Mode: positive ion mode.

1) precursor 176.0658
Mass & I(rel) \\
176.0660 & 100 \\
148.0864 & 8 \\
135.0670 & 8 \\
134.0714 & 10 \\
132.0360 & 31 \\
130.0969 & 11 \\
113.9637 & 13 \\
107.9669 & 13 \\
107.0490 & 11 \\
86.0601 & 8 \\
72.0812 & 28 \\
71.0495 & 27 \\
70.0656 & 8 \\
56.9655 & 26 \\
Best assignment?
No formula scored well. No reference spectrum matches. tR 34.2 min.

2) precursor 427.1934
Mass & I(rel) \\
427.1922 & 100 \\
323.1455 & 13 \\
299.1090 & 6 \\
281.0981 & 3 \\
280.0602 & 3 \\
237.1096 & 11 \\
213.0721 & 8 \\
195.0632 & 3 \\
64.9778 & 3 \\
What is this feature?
Fragments: 237.1096 C11H18NaO4+, 195.0632 C8H12NaO4+. Ion C19H32NaO9+, likely [M+Na]+ of C19H32O9; structure open. tR 34.3 min.

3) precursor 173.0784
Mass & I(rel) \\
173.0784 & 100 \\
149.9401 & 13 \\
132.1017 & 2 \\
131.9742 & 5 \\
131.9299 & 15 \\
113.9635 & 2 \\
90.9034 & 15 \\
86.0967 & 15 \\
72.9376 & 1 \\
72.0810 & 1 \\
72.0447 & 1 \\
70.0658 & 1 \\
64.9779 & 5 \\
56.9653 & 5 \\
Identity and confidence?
No formula scored well. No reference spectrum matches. tR 34.3 min.

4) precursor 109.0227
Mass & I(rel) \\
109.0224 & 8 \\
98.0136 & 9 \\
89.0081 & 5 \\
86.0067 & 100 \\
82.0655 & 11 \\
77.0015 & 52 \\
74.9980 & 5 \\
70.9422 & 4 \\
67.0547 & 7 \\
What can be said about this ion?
No formula scored well. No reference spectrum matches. tR 34.4 min.

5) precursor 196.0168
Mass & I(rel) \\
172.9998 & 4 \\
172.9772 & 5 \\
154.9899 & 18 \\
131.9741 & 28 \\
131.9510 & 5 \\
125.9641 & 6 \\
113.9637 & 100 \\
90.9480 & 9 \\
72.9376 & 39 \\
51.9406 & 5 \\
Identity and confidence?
Reads as inorganic or metal-containing ion. (p = 0.80). tR 34.4 min.

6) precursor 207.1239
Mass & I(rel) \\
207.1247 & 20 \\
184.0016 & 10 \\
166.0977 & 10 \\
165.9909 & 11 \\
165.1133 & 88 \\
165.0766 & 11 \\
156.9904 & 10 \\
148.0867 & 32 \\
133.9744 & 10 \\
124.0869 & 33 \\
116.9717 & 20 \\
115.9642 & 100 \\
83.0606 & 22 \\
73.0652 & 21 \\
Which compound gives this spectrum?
Precursor loses C2H2O to 165.1133, C3H6 to 165.0766. Peaks explained: 165.1133 C8H13N4+, 148.0867 C8H10N3+, 124.0869 C6H10N3+. The ion is C10H15N4O+. (p = 0.95). tR 34.4 min.

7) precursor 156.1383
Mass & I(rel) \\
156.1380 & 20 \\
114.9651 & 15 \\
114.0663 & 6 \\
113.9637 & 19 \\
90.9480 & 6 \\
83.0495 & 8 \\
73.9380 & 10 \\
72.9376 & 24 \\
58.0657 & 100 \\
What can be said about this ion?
Fragments: 83.0495 C5H7O+, 58.0657 C3H8N+. Likely Triacetonamine, CC1(C)CC(=O)CC(C)(C)N1 (C9H17NO, [M+H]+). Likely class: Piperidines. (p = 0.88). tR 34.4 min.
Candidates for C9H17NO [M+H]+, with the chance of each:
Triacetonamine, CC1(C)CC(=O)CC(C)(C)N1, p=0.88
something else, p=0.12

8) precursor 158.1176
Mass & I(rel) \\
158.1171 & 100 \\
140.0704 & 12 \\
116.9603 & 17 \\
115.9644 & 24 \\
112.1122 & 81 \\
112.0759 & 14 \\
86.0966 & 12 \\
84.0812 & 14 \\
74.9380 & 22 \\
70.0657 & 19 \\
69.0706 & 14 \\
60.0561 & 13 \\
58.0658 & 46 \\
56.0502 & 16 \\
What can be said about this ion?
Precursor loses CH2O2 to 112.1122, C2H6O to 112.0759. Main product ions: 112.1122 C7H14N+, 112.0759 C6H10NO+, 70.0657 C4H8N+, 69.0706 C5H9+, 58.0658 C3H8N+, 56.0502 C3H6N+. Ion C8H16NO2+, likely [M+H]+ of C8H15NO2; structure open. (p = 0.76). tR 34.5 min.

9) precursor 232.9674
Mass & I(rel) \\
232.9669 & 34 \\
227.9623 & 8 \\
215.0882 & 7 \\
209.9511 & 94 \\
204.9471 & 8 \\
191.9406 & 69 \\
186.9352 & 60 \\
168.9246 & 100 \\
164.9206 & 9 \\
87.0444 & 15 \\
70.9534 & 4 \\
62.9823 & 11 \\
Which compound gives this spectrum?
Reads as inorganic or metal-containing ion. (p = 0.80). tR 34.5 min.

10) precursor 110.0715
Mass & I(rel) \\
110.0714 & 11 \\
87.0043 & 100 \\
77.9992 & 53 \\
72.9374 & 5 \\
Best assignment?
Best ion formula, uncertain: C5H8N3+. This scan alone may not settle the call. Much of the strong signal is not assigned to this ion. tR 34.5 min.

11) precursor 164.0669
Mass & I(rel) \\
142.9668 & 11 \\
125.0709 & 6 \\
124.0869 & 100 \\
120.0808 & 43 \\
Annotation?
No formula scored well. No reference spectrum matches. tR 34.6 min.

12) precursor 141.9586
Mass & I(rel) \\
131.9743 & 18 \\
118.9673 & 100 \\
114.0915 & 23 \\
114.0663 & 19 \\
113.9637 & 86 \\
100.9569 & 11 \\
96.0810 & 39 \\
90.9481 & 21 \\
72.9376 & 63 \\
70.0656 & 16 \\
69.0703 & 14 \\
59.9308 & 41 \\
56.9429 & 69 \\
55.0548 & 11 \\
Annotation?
Reads as inorganic or metal-containing ion. (p = 0.80). tR 34.6 min.

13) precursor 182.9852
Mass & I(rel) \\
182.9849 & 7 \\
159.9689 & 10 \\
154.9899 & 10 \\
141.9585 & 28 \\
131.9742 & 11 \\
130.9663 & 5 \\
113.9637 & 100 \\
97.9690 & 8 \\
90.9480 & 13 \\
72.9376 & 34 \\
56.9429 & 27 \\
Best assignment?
Reads as inorganic or metal-containing ion. (p = 0.80). tR 34.6 min.

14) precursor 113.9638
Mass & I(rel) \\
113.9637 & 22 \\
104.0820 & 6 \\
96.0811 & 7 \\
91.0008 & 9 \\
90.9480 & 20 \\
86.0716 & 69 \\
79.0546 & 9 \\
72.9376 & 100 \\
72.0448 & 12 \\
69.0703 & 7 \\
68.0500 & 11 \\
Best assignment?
Probably not a sample metabolite as such: iron adduct ion, FeC2H4NO+. (p = 0.97). tR 34.6 min.

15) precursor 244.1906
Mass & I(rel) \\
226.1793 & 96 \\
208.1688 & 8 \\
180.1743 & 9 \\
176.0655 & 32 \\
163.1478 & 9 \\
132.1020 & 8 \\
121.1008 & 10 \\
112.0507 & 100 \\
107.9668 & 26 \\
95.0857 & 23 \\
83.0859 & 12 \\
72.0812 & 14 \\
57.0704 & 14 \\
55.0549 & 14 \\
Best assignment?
Precursor loses H2O to 226.1793. Fragments: 226.1793 C13H24NO2+, 95.0857 C7H11+. The ion is C13H26NO3+. (p = 1.00). tR 34.7 min.

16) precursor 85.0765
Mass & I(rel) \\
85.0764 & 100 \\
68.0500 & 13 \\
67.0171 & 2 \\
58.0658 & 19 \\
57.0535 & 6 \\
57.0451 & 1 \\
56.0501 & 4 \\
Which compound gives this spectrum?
Precursor loses NH3 to 68.0500, HCN to 58.0658. Low-mass fragments fit 68.0500 C4H6N+, 57.0451 C2H5N2+. No formula scored well. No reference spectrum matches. tR 34.7 min.

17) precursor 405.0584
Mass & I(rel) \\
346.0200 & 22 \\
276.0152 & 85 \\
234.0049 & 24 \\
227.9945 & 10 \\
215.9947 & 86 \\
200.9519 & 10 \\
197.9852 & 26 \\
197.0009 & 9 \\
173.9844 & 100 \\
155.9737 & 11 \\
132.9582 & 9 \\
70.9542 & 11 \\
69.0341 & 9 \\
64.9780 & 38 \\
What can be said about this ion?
Precursor loses C5H7NO3 to 276.0152. No formula scored well. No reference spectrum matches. tR 34.7 min.

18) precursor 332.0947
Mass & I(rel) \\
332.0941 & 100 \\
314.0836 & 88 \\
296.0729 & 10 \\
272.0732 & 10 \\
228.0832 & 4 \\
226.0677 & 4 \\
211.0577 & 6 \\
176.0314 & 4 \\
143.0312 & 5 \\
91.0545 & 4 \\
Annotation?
Precursor loses H2O to 314.0836, 2 H2O to 296.0729, C2H4O2 to 272.0732. The ion is C11H19NNaO9+. tR 34.7 min.

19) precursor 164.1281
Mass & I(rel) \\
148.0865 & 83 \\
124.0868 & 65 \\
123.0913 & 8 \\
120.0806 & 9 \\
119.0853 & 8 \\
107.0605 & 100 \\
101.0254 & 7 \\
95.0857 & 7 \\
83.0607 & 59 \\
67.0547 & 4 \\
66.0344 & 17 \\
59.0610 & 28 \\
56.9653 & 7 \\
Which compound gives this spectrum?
No formula scored well. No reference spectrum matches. tR 34.8 min.

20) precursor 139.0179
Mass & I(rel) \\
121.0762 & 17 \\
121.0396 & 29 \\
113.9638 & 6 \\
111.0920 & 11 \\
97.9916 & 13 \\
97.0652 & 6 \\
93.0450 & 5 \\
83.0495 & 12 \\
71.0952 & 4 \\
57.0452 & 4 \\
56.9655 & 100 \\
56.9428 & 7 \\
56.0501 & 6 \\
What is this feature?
No formula scored well. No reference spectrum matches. tR 34.8 min.

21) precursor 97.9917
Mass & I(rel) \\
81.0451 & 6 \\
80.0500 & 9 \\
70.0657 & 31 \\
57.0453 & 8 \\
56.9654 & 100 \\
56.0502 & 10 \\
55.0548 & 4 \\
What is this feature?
No formula scored well. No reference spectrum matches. tR 34.8 min.

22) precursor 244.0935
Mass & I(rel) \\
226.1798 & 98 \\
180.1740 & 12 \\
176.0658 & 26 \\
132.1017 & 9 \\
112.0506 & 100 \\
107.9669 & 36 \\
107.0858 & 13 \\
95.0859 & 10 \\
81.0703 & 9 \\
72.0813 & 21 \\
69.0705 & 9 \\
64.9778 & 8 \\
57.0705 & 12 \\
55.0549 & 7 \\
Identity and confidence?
Best ion formula, uncertain: C12H15NNaO3+. This ion alone may not settle the call. tR 34.8 min.

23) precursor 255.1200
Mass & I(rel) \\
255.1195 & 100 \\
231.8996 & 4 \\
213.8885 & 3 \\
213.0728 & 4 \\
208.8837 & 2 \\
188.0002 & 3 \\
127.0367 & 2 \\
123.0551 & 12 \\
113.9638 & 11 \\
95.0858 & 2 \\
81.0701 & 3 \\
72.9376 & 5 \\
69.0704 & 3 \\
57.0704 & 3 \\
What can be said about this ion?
Precursor loses C3H6 to 213.0728. Low-mass fragments fit 123.0551 C6H7N2O+, 69.0704 C5H9+, 57.0704 C4H9+. No formula scored well. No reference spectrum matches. tR 34.8 min.

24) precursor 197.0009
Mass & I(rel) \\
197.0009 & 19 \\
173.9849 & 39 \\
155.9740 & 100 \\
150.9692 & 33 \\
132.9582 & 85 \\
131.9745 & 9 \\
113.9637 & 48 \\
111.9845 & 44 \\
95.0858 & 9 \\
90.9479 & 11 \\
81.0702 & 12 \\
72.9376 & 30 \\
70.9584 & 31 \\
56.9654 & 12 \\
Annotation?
Reads as inorganic or metal-containing ion. (p = 0.80). tR 35.0 min.

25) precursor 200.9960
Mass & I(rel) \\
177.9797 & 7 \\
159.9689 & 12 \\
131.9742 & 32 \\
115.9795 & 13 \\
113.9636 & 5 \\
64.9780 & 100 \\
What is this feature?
Reads as inorganic or metal-containing ion. (p = 0.80). tR 35.0 min.

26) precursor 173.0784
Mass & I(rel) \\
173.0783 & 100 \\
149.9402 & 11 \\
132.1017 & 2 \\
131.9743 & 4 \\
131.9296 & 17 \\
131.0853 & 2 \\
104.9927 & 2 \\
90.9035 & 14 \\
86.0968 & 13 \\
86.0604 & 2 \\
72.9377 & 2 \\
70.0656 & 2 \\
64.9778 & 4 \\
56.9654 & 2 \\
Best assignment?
Low-mass fragments fit 70.0656 C4H8N+. No formula scored well. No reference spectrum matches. tR 35.0 min.

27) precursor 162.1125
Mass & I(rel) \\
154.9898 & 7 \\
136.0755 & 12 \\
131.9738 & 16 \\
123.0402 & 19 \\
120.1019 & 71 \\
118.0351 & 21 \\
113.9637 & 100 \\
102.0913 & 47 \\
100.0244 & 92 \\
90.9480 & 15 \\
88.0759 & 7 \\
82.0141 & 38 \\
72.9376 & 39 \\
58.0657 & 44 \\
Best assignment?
Precursor loses C2H2O to 120.1019, C2H4O2 to 102.0913. Fragment formulas: 120.1019 C5H14NO2+, 102.0913 C5H12NO+, 88.0759 C4H10NO+, 58.0657 C3H8N+. The ion is C7H16NO3+. Much of the strong signal is not assigned to this ion. tR 35.0 min.

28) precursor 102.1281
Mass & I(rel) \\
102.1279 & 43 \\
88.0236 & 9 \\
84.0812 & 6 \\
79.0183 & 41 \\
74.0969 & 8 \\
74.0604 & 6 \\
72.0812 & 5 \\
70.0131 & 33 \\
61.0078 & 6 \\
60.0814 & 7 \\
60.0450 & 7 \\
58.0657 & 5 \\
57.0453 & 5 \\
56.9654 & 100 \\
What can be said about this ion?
Low-mass fragments fit 74.0969 C4H12N+. No formula scored well. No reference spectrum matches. tR 35.1 min.

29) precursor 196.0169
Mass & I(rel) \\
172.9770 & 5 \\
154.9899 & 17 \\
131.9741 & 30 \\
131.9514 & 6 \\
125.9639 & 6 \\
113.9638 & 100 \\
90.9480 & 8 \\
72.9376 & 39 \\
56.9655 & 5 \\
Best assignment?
Reads as inorganic or metal-containing ion. (p = 0.80). tR 35.2 min.

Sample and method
MS platform: Q Exactive Plus
Sample metadata: method: C8 reverse phase, positive mode ddMS2, Q Exactive Plus; run type: blank
Study: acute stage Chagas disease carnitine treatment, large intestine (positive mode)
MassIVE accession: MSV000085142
